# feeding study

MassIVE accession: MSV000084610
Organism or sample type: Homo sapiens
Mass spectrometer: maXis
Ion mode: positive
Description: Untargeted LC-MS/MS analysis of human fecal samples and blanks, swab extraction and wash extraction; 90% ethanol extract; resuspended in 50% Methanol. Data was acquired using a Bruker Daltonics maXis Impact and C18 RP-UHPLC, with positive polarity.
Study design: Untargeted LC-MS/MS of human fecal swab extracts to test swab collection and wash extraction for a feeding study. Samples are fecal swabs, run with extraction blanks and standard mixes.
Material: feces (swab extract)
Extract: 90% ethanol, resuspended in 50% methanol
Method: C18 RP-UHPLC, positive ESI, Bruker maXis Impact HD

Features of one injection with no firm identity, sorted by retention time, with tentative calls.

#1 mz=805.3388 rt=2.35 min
129.102		44 = C6H13N2O+
213.087		15
226.118		16
232.984		17
244.128		12
344.126		9
373.174		9
433.174		31
434.176		12
805.336		100 = precursor
Assignment: Best ion formula, uncertain: C32H53N8O14S+.

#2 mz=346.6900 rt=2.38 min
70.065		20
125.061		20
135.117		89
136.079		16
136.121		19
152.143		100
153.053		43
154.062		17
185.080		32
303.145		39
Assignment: By mass alone: 135.117 C10H15+, 70.065 C4H8N+. Formula: undetermined. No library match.

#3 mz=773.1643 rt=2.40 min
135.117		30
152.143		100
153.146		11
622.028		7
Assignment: By mass alone: 152.143 C10H18N+, 135.117 C10H15+. Formula: undetermined. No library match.

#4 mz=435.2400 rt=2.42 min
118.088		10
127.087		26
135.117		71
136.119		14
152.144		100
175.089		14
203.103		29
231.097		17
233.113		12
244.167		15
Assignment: By mass alone: 152.144 C10H18N+, 135.117 C10H15+. Formula: undetermined. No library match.

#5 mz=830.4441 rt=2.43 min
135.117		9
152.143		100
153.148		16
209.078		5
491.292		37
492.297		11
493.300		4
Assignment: By mass alone: 152.143 C10H18N+, 135.117 C10H15+. Formula: undetermined. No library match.

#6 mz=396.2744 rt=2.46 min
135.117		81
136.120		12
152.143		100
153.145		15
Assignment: By mass alone: 152.143 C10H18N+, 135.117 C10H15+. Formula: undetermined. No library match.

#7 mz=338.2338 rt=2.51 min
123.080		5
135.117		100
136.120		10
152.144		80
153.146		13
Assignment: By mass alone: 152.144 C10H18N+, 135.117 C10H15+. Candidate ion formulas, none certain: C19H32NO4+ (score 0.50, explains 59%). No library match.

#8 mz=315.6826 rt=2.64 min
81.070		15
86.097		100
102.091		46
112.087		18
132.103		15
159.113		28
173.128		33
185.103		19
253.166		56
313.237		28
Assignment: By mass alone: 86.097 C5H12N+, 81.070 C6H9+. Formula: undetermined. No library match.

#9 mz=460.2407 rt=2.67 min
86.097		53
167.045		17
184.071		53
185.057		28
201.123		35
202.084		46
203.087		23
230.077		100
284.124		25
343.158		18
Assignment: By mass alone: 86.097 C5H12N+. Formula: undetermined. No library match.

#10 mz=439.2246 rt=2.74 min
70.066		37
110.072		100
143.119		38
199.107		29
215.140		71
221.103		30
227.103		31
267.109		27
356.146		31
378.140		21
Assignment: By mass alone: 143.119 C7H15N2O+, 70.066 C4H8N+. Formula: undetermined. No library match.

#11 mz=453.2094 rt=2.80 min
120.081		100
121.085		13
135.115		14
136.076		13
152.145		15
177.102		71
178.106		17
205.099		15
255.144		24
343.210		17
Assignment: By mass alone: 136.076 C8H10NO+, 120.081 C8H10N+. Formula: undetermined. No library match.

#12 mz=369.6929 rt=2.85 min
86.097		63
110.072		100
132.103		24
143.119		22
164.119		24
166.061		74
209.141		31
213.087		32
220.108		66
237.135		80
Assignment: By mass alone: 143.119 C7H15N2O+, 132.103 C6H14NO2+, 86.097 C5H12N+. Formula: undetermined. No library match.

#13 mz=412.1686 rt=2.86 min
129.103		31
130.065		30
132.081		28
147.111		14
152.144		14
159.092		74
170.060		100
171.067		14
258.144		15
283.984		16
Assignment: By mass alone: 152.144 C10H18N+, 132.081 C9H10N+, 130.065 C9H8N+, 129.103 C6H13N2O+. Formula: undetermined. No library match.

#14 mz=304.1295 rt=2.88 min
84.081		4 = C5H10N+
92.983		5
129.065		4 = C5H9N2O2+
130.065		100 = C9H8N+
131.068		8
144.081		6 = C10H10N+
146.060		12 = C9H8NO+
150.004		37
158.061		5 = C10H8NO+
188.071		33 = C11H10NO2+
Assignment: Ion C15H18N3O4+, likely [M+H]+ of C15H17N3O4; structure open.
Candidates for C15H17N3O4 [M+H]+, with the chance of each: indol-3-ylacetylglutamine, NC(=O)CCC(NC(=O)Cc1c[nH]c2ccccc12)C(=O)O: 10%; CC(=O)NCC(=O)NC(Cc1c[nH]c2ccccc12)C(=O)O (in silico): 4%; something else: 86%

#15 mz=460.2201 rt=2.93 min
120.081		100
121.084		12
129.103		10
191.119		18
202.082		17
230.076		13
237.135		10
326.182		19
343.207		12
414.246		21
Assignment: By mass alone: 129.103 C6H13N2O+, 120.081 C8H10N+. Formula: undetermined. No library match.
